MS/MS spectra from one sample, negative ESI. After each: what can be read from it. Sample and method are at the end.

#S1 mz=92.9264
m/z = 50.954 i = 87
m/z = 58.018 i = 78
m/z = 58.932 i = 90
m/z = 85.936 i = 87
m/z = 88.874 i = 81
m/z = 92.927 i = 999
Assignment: Likely inorganic or metal-containing ion. (p = 0.65). RT 13.6 min. Collision energy 30.

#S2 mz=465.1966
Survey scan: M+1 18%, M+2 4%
m/z = 73.014 i = 101
m/z = 75.029 i = 113
m/z = 123.081 i = 999 label = C8H11O-
m/z = 341.107 i = 108 label = C12H21O11-
Assignment: Best ion formula, uncertain: C20H33O12-. This scan alone may not settle the call. (p = 0.86). RT 8.5 min. Collision energy 30.

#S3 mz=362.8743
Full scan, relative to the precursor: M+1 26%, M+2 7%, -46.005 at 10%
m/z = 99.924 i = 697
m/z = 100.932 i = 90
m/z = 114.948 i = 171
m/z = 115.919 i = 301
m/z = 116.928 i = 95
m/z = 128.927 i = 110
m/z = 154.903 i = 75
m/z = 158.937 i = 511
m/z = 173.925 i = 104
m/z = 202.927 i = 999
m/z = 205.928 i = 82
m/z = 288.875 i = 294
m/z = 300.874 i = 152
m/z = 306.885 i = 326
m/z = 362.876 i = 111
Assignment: Likely inorganic or metal-containing ion. (p = 0.80). RT 14.3 min. Collision energy 30.

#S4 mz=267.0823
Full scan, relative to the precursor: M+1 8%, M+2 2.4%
m/z = 59.012 i = 800 label = C2H3O2-
m/z = 71.012 i = 198 label = C3H3O2-
m/z = 83.023 i = 246 label = C3H3N2O-
m/z = 84.008 i = 170 label = C3H2NO2-
m/z = 89.023 i = 324 label = C3H5O3-
m/z = 101.023 i = 822 label = C4H5O3-
m/z = 101.034 i = 999 label = C3H5N2O2-
m/z = 119.033 i = 749 label = C4H7O4-
m/z = 199.963 i = 43
Assignment: Tentatively 2-(carbamoylamino)-2-deoxy-galactopyranose, NC(=O)NC1C(O)OC(CO)C(O)C1O or a related isomer (C7H14N2O6, [M+HCOO]-). Likely class: Organooxygen compounds. (p = 0.51). RT 8.1 min. Collision energy 30.
Chance of each structure for C7H14N2O6 [M+HCOO]-: 2-(carbamoylamino)-2-deoxy-galactopyranose, NC(=O)NC1C(O)OC(CO)C(O)C1O 25%; Antibiotic SF 1933, NC(=O)NC(C=O)C(O)C(O)C(O)CO 14%; NC(=O)NC1OC(CO)C(O)C(O)C1O 7%; NC(=O)C1(O)OC(CO)C(O)C(O)C1N 5%; none of these 49%

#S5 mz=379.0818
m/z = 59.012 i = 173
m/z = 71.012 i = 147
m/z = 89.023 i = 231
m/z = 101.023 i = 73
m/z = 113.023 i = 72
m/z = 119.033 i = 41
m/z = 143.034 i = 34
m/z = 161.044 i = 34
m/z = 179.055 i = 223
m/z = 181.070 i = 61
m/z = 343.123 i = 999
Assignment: No annotation. The spectrum may be mixed. RT 9.2 min. Collision energy 30.

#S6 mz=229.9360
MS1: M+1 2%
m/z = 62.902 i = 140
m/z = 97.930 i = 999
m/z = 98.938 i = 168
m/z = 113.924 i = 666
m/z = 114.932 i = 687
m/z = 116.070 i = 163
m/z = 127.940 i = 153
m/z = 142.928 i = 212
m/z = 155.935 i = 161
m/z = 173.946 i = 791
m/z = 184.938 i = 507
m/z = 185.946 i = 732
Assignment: Likely inorganic or metal-containing ion. (p = 0.80). RT 8.2 min. Collision energy 30.

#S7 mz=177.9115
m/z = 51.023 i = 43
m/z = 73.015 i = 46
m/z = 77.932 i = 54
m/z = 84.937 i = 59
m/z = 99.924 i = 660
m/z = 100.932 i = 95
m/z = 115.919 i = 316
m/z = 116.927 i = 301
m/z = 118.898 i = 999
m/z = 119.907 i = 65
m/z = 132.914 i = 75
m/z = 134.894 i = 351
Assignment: Likely inorganic or metal-containing ion. (p = 0.80). RT 14.6 min. Collision energy 30.

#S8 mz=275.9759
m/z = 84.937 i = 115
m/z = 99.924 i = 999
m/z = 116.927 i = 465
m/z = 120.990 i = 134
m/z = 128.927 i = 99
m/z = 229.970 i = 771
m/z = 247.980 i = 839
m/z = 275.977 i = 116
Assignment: Likely inorganic or metal-containing ion. (p = 0.65). RT 9.5 min. Collision energy 30.

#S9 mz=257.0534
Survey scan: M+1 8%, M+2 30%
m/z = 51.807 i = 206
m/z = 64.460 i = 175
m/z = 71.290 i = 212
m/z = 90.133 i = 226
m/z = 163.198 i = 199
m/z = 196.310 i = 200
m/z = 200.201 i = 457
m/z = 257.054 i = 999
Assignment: Best ion formula, uncertain: C7H14ClN2O6-. This ion alone may not settle the call. Some main peaks are unassigned, so the spectrum may be mixed. RT 8.3 min. Collision energy 30.

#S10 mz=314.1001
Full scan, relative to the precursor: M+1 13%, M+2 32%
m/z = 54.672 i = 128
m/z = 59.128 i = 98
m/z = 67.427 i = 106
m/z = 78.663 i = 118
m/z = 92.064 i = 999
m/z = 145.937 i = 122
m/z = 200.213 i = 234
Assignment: Composition C12H16N3O7-; not identified further. This scan alone may not settle the call. RT 8.2 min. Collision energy 30.

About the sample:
Sample origin: Homo sapiens
Acquired on: Thermo Q Exactive Plus Orbitrap
Study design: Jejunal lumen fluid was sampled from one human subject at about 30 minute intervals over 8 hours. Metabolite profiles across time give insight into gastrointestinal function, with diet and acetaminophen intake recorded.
Material: jejunum lumen supernatant
Time: time point 1
Method: HILIC, negative mode
Sample: factor: Time point 1
Dataset: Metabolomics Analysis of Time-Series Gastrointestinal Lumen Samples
